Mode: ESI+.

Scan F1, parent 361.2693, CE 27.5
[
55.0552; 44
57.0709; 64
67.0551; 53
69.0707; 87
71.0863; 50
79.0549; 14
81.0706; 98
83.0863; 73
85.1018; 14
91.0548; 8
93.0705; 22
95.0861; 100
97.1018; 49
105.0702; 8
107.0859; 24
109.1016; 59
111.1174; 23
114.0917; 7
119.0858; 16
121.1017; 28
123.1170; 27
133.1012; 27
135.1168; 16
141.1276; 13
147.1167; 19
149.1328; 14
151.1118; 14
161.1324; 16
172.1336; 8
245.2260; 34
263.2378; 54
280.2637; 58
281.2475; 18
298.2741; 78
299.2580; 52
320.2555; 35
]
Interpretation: Fragments with one fitting formula: 172.1336 C9H18NO2+, 161.1324 C12H17+, 151.1118 C10H15O+, 149.1328 C11H17+, 147.1167 C11H15+, 141.1276 C9H17O+, 135.1168 C10H15+, 133.1012 C10H13+, 123.1170 C9H15+, 121.1017 C9H13+, 119.0858 C9H11+, 114.0917 C6H12NO+, 111.1174 C8H15+, 109.1016 C8H13+, 107.0859 C8H11+, 105.0702 C8H9+, 97.1018 C7H13+, 95.0861 C7H11+, 93.0705 C7H9+, 91.0548 C7H7+, 85.1018 C6H13+, 83.0863 C6H11+, 79.0549 C6H7+.

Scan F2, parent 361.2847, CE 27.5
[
55.0551; 1 (C4H7+)
67.0551; 10 (C5H7+)
69.0707; 1 (C5H9+)
70.0660; 1 (C4H8N+)
79.0550; 2 (C6H7+)
81.0706; 6 (C6H9+)
82.0658; 1 (C5H8N+)
91.0551; 1 (C7H7+)
93.0703; 1 (C7H9+)
95.0609; 7 (C5H7N2+)
95.0860; 3 (C7H11+)
96.0687; 7
96.0816; 1 (C6H10N+)
97.0763; 1 (C5H9N2+)
105.0705; 1 (C8H9+)
107.0861; 1 (C8H11+)
108.0812; 3 (C7H10N+)
109.0766; 6 (C6H9N2+)
109.1013; 1 (C8H13+)
110.0844; 1
121.1014; 1 (C9H13+)
123.0920; 4 (C7H11N2+)
124.1001; 5
125.1075; 7 (C7H13N2+)
135.0920; 1 (C8H11N2+)
137.1073; 1 (C8H13N2+)
138.1280; 1 (C9H16N+)
149.1070; 1 (C9H13N2+)
163.1233; 5 (C10H15N2+ (C12H22O2 lost))
164.1308; 4 (C10H16N2+•)
165.1385; 1 (C10H17N2+ (C12H20O2 lost))
251.1745; 1
253.1923; 3 (C14H25N2O2+ (C8H12 lost))
329.2580; 6
344.2596; 1 (C22H34NO2+ (NH3 lost))
361.2847; 100 (precursor)
]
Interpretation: Best ion formula, uncertain: C22H37N2O2+.

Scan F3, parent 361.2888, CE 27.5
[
81.0706; 8 (C6H9+)
93.0704; 5 (C7H9+)
95.0860; 12 (C7H11+)
105.0704; 5 (C8H9+)
107.0857; 6 (C8H11+)
109.1016; 3 (C8H13+)
119.0858; 16 (C9H11+)
121.1012; 7 (C9H13+)
123.1174; 4 (C9H15+)
131.0856; 5 (C10H11+)
133.1015; 6 (C10H13+)
135.1169; 4 (C10H15+)
143.0859; 4 (C11H11+)
145.1012; 21 (C11H13+)
147.1171; 6 (C11H15+)
149.1329; 3 (C11H17+)
157.1014; 6 (C12H13+)
159.1169; 14 (C12H15+)
161.1325; 6 (C12H17+)
169.1014; 5 (C13H13+ (C14H24 lost))
171.1169; 11 (C13H15+ (C14H22 lost))
173.1327; 11 (C13H17+ (C14H20 lost))
175.1481; 5 (C13H19+ (C14H18 lost))
183.1169; 4 (C14H15+ (C13H22 lost))
185.1322; 5 (C14H17+ (C13H20 lost))
187.1485; 8 (C14H19+ (C13H18 lost))
197.1328; 3 (C15H17+ (C12H20 lost))
199.1477; 5 (C15H19+ (C12H18 lost))
201.1638; 4 (C15H21+ (C12H16 lost))
211.1483; 4 (C16H19+ (C11H18 lost))
213.1631; 5
223.1478; 4 (C17H19+ (C10H18 lost))
225.1641; 5 (C17H21+ (C10H16 lost))
237.1633; 5 (C18H21+ (C9H16 lost))
239.1811; 6
361.2890; 100 (precursor)
]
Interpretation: Best ion formula, uncertain: C27H37+.

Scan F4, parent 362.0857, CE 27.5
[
85.0291; 5 (C4H5O2+)
97.0289; 6 (C5H5O2+)
113.0002; 13 (CH6O4P+)
136.0619; 100 (C5H6N5+)
362.0858; 19 (precursor)
]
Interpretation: Likely formula C11H16N5O7P ([M+H]+, ion C11H17N5O7P+).
Ranked candidates for C11H16N5O7P [M+H]+: 16% COP(=O)(O)OCC1OC(n2cnc3c(N)ncnc32)C(O)C1O; 84% something else

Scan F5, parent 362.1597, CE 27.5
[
58.0661; 100 (C3H8N+)
86.0971; 3
197.0602; 4 (C13H9O2+ (C6H15NO4 lost))
214.0625; 5
225.0549; 9
229.0499; 4 (C13H9O4+ (C6H15NO2 lost))
229.0856; 9 (C14H13O3+ (C5H11NO3 lost))
239.0704; 3
257.0816; 4 (C15H13O4+ (C4H11NO2 lost))
267.0652; 21 (C16H11O4+ (C3H13NO2 lost))
270.0527; 3
285.0756; 9 (C16H13O5+ (C3H11NO lost))
299.0924; 3
302.1383; 4 (C17H20NO4+ (C2H4O2 lost))
362.1596; 73 (precursor)
]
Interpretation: Best ion formula, uncertain: C19H24NO6+.

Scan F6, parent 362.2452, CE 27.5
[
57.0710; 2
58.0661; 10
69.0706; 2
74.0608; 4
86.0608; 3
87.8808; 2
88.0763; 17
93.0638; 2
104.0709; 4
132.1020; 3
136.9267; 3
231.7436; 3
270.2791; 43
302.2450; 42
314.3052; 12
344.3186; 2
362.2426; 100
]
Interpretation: Candidate ion formulas, none certain: C18H37NO4P+, score 0.34. Fragments with one fitting formula: 132.1020 C6H14NO2+, 104.0709 C4H10NO2+, 88.0763 C4H10NO+.

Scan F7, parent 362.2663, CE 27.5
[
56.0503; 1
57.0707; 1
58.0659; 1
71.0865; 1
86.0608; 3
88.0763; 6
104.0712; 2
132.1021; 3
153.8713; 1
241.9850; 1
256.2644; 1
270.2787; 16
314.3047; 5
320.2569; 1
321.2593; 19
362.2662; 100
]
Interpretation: Fragments with one fitting formula: 132.1021 C6H14NO2+, 104.0712 C4H10NO2+, 88.0763 C4H10NO+.

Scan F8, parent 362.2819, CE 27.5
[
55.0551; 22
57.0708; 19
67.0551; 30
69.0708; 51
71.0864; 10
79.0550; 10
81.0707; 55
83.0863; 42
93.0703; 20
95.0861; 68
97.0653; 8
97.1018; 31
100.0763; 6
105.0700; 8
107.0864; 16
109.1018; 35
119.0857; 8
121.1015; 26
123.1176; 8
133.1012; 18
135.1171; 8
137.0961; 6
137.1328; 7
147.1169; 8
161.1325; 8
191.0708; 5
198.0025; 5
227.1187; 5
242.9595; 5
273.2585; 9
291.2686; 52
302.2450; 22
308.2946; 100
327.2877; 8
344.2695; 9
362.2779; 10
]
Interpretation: Fragments with one fitting formula: 161.1325 C12H17+, 147.1169 C11H15+, 137.1328 C10H17+, 137.0961 C9H13O+, 135.1171 C10H15+, 133.1012 C10H13+, 123.1176 C9H15+, 121.1015 C9H13+, 119.0857 C9H11+, 109.1018 C8H13+, 105.0700 C8H9+, 100.0763 C5H10NO+, 97.1018 C7H13+, 97.0653 C6H9O+, 95.0861 C7H11+, 93.0703 C7H9+.

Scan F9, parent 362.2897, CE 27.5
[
55.0551; 23 (C4H7+)
67.0551; 96 (C5H7+)
69.0706; 18 (C5H9+)
71.0499; 44 (C4H7O+)
71.0863; 57 (C5H11+)
79.0549; 22 (C6H7+)
81.0706; 93 (C6H9+)
83.0864; 39 (C6H11+)
91.0548; 10 (C7H7+)
93.0705; 53 (C7H9+)
95.0859; 38 (C7H11+)
97.1017; 41 (C7H13+)
99.0811; 31 (C6H11O+)
107.0861; 40 (C8H11+)
109.1015; 100 (C8H13+)
119.0856; 16 (C9H11+)
121.1014; 20 (C9H13+)
123.1169; 10 (C9H15+)
125.0962; 58 (C8H13O+)
133.1013; 24 (C10H13+)
135.1168; 29 (C10H15+)
149.1324; 38 (C11H17+)
151.1119; 10 (C10H15O+)
155.1066; 47 (C9H15O2+)
155.1426; 35 (C10H19O+)
159.1168; 10 (C12H15+)
173.1174; 94 (C9H17O3+ (C10H23NO2 lost))
187.1332; 52 (C10H19O3+ (C9H21NO2 lost))
195.1383; 25 (C12H19O2+ (C7H21NO3 lost))
203.1277; 25 (C10H19O4+ (C9H21NO lost))
213.1488; 15
227.1642; 64
259.2061; 19 (C18H27O+ (CH13NO4 lost))
277.2163; 67 (C18H29O2+ (CH11NO3 lost))
291.2321; 17 (C19H31O2+ (H9NO3 lost))
309.2423; 52 (C19H33O3+ (2 H2O + NH3 lost))
]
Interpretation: Tentatively the lipid FA 19:1;O3 (C19H36O5, [M+NH4]+).

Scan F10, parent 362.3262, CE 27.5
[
57.0707; 4 (C4H9+)
70.0659; 11 (C4H8N+)
86.0970; 2
88.0762; 6 (C4H10NO+)
132.1022; 14 (C6H14NO2+)
146.1176; 10 (C7H16NO2+)
212.2375; 4 (C14H30N+ (C6H14O4 lost))
256.2630; 12 (C16H34NO+ (C4H10O3 lost))
300.2896; 79 (C18H38NO2+ (C2H6O2 lost))
362.3263; 100 (precursor)
]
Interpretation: Tentatively CCCCCCCCCCCCN(CCOCCO)CCOCCO or a related isomer (C20H43NO4, [M+H]+). Class: Organonitrogen compounds.
Ranked candidates for C20H43NO4 [M+H]+: 55% CCCCCCCCCCCCN(CCOCCO)CCOCCO; 45% something else

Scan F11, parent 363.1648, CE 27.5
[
53.0396; 3
69.0343; 5 (C4H5O+)
76.0513; 5
81.0343; 10 (C5H5O+)
85.0290; 9 (C4H5O2+)
86.0970; 3
96.0560; 5
97.0288; 5 (C5H5O2+)
97.0400; 8
99.0446; 100 (C5H7O2+)
102.0554; 5
117.0548; 10 (C5H9O3+)
118.0502; 3
127.0391; 4 (C6H7O3+)
145.0494; 3
160.0718; 4
177.0984; 4
184.1449; 4
194.1288; 4
212.1397; 4
244.1657; 10
261.0970; 3
345.2141; 10
]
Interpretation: Likely formula C16H26O9 ([M+H]+, ion C16H27O9+).
Ranked candidates for C16H26O9 [M+H]+: 10% C=C(CCO)C(=O)OCC1OC(OC(=O)CC(C)C)C(O)C(O)C1O (in silico); 90% something else

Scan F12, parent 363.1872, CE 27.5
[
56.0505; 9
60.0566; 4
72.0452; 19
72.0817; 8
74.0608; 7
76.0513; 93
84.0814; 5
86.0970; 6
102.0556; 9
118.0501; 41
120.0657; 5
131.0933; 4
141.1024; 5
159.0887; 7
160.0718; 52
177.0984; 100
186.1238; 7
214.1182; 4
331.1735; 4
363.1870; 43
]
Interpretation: Fragments with one fitting formula: 118.0501 C4H8NO3+, 102.0556 C4H8NO2+, 86.0970 C5H12N+.

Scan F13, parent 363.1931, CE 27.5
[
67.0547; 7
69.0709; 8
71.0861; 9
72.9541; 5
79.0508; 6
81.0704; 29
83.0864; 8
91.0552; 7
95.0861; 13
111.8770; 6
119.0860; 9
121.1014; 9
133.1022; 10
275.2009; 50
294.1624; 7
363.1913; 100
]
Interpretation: Candidate ion formulas, none certain: C22H28NaO3+, score 0.16. Fragments with one fitting formula: 121.1014 C9H13+, 119.0860 C9H11+, 95.0861 C7H11+, 81.0704 C6H9+, 71.0861 C5H11+, 67.0547 C5H7+.

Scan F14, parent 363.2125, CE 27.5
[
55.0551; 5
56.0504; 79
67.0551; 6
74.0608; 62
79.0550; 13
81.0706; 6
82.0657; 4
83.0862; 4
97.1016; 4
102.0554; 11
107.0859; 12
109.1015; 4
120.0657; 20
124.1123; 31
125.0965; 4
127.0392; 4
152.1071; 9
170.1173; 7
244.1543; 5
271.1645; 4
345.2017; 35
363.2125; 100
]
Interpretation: Losses from the precursor: H2O to 345.2017. Fragments with one fitting formula: 152.1071 C9H14NO+, 124.1123 C8H14N+, 120.0657 C4H10NO3+, 107.0859 C8H11+, 102.0554 C4H8NO2+, 97.1016 C7H13+.

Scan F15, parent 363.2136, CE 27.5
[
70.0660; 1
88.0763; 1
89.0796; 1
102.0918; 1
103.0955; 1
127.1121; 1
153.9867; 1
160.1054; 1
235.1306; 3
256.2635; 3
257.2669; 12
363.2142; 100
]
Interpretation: Fragments with one fitting formula: 127.1121 C8H15O+, 102.0918 C5H12NO+, 88.0763 C4H10NO+.

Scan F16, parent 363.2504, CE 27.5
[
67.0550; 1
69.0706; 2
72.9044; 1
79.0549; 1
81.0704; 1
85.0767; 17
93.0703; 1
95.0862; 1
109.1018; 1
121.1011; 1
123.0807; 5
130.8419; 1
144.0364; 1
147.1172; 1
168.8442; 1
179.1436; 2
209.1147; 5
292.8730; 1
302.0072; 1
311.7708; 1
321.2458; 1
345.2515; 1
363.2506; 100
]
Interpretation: Candidate ion formulas, none certain: C18H31N6O2+, score 0.21. Fragments with one fitting formula: 147.1172 C11H15+, 123.0807 C8H11O+, 121.1011 C9H13+, 109.1018 C8H13+, 95.0862 C7H11+, 93.0703 C7H9+, 85.0767 C4H9N2+, 81.0704 C6H9+, 69.0706 C5H9+.

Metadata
Source given for the study: Astragalus membranaceus
Instrument: Q Exactive
Title: Reference metabolome of Astragalus membranaceus, several tissues, redundant spectra removed
